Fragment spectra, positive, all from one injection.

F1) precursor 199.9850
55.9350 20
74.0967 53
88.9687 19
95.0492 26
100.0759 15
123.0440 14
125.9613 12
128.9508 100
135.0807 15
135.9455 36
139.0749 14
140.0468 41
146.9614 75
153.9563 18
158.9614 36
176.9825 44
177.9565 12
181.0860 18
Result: Reads as inorganic or metal-containing ion. RT = 51 s

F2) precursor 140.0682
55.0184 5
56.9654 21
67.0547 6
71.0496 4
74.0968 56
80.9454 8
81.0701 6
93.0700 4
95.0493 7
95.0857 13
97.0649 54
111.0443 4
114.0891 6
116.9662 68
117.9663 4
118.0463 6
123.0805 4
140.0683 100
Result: Ion formula probably C5H11NNaO2+. The call may need more than this one scan. Much of the strong signal is not assigned to this ion. RT = 48 s

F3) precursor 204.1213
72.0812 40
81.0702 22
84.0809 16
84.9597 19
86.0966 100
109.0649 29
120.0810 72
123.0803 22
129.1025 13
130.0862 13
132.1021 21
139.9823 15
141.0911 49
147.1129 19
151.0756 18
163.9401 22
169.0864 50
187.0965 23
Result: By mass alone: 147.1129 C6H15N2O2+, 132.1021 C6H14NO2+, 129.1025 C6H13N2O+, 86.0966 C5H12N+, 84.0809 C5H10N+. Commonly read as 86.0966 (leucine or isoleucine immonium), 84.0809 (lysine or pipecolate immonium), though other structures fit. No confident formula. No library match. RT = 49 s

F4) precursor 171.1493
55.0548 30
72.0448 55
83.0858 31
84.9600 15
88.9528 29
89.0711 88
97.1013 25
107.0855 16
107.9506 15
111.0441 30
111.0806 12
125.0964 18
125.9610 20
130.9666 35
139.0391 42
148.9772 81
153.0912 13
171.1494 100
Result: Tentatively 3-Cyclohexyl-1,1-dimethylurea, CN(C)C(=O)NC1CCCCC1 (C9H18N2O, [M+H]+). RT = 48 s.
Peak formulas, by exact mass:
  55.0548 C4H7+
  72.0448 C3H6NO+ loss of C6H13N
  83.0858 C6H11+ loss of C3H8N2O
  89.0711 C3H9N2O+ loss of C6H10
  97.1013 C7H13+ loss of C2H6N2O
  107.0855 C8H11+ loss of CH8N2O
  111.0806 C7H11O+ loss of C2H8N2
  125.0964 C8H13O+ loss of CH6N2
  171.1494 precursor
Structure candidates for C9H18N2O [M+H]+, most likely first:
  3-Cyclohexyl-1,1-dimethylurea, CN(C)C(=O)NC1CCCCC1: 0.57
  N,N,4,4,6-pentamethyl-5,6-dihydro-1,3-oxazin-2-amine, CC1CC(C)(C)N=C(N(C)C)O1: 0.03
  other: 0.40

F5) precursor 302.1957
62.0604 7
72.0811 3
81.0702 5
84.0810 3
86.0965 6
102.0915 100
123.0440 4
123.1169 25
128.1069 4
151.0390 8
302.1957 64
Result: Tentatively CC1(C)CC(OC(=O)CCC(=O)O)CC(C)(C)N1CCO (C15H27NO5, [M+H]+). RT = 51 s.
Peak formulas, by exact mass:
  62.0604 C2H8NO+
  81.0702 C6H9+
  86.0965 C5H12N+
  102.0915 C5H12NO+
  123.1169 C9H15+
  151.0390 C8H7O3+
  302.1957 precursor
Structure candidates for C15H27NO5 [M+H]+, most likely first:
  CC1(C)CC(OC(=O)CCC(=O)O)CC(C)(C)N1CCO: 0.64
  CC1(C)CC(O)CC(C)(C)N1CCOC(=O)CCC(=O)O: 0.05
  CCON1C(C)(C)CC(OC(=O)CCC(=O)O)CC1(C)C: 0.04
  CC(O)N1C(C)(C)CC(OC(=O)CCC(=O)O)CC1(C)C: 0.03
  other: 0.24

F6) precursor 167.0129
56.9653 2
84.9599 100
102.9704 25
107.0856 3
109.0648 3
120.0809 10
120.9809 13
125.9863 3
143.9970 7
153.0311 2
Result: Reads as calcium adduct ion (CaC5H7N2O2+). A better scan would help confirm this. RT = 50 s

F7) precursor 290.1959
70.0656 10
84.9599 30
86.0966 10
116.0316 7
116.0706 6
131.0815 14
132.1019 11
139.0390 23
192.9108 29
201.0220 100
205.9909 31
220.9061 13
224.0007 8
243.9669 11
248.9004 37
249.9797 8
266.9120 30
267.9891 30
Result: Ion formula probably C14H28NO5+. A better scan would help confirm this. Much of the strong signal is not assigned to this ion. RT = 48 s

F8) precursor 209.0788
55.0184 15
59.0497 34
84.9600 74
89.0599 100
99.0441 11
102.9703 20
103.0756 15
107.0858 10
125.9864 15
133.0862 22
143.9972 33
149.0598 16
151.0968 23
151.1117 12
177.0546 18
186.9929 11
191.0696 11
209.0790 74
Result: Ion C9H14NaO4+, likely [M+Na]+ of C9H14O4; structure open. Another ion of the same compound would help confirm this. RT = 53 s.
Peak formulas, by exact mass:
  55.0184 C3H3O+
  59.0497 C3H7O+
  89.0599 C4H9O2+
  99.0441 C5H7O2+
  103.0756 C5H11O2+
  107.0858 C8H11+
  133.0862 C6H13O3+ loss of C3HNaO
  149.0598 C9H9O2+ loss of H5NaO2
  209.0790 precursor

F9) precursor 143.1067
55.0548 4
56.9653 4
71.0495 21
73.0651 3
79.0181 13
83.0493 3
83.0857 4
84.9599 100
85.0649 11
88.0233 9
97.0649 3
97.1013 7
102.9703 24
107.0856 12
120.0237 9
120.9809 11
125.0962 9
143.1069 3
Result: Ion formula C8H15O2+; adduct and structure open. Much of the strong signal is not assigned to this ion. RT = 49 s

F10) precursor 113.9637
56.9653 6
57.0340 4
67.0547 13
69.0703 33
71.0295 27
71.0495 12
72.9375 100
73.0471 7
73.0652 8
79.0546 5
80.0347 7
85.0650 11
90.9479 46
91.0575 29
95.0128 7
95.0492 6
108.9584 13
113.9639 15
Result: Reads as iron adduct ion (FeC2H4NO+). A better scan would help confirm this. RT = 52 s

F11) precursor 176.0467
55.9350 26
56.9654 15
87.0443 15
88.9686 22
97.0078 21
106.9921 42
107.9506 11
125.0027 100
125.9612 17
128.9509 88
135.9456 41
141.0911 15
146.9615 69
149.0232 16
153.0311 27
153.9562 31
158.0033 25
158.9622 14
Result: By mass alone: 87.0443 C4H7O2+. No confident formula. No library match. RT = 52 s

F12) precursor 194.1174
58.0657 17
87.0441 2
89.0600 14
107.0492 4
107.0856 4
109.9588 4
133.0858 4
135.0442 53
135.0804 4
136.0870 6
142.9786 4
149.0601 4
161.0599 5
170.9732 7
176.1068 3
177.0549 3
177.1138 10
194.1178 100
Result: Ion C11H16NO2+, likely [M+H]+ of C11H15NO2; structure open. RT = 53 s.
Peak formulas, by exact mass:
  58.0657 C3H8N+
  107.0492 C7H7O+ loss of C4H9NO
  107.0856 C8H11+ loss of C3H5NO2
  135.0442 C8H7O2+ loss of C3H9N
  135.0804 C9H11O+ loss of C2H5NO
  149.0601 C9H9O2+ loss of C2H7N
  176.1068 C11H14NO+ loss of H2O
  194.1178 precursor

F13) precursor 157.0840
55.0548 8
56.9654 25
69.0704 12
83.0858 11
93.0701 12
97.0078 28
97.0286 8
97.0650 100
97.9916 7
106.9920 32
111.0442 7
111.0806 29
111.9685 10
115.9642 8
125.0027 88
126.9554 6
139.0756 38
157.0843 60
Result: Ion formula probably C6H14NaO3+. A better scan would help confirm this. RT = 54 s

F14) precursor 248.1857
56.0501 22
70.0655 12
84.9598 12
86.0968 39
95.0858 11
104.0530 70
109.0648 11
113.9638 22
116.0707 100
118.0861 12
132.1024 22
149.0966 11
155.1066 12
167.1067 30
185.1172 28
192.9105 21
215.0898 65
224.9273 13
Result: Ion formula probably C12H26NO4+. RT = 49 s.
Peak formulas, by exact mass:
  95.0858 C7H11+
  109.0648 C7H9O+
  149.0966 C10H13O+ loss of C2H13NO3
  155.1066 C9H15O2+ loss of C3H11NO2
  167.1067 C10H15O2+ loss of C2H11NO2
  185.1172 C10H17O3+ loss of C2H9NO

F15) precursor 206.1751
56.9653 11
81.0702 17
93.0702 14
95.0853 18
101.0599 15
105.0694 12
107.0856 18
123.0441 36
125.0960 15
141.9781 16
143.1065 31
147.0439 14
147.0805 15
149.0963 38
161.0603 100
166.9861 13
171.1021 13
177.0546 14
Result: Ion formula probably C10H24NO3+. Much of the strong signal is not assigned to this ion. RT = 51 s

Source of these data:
Sample origin: Homo sapiens
MS platform: Q Exactive
Sample: extract: ethanol-water (9:1); material: vagina; clinical group: healthy; method: C18 positive ESI, Q Exactive
Dataset: Amerindians UrbanizationGradient
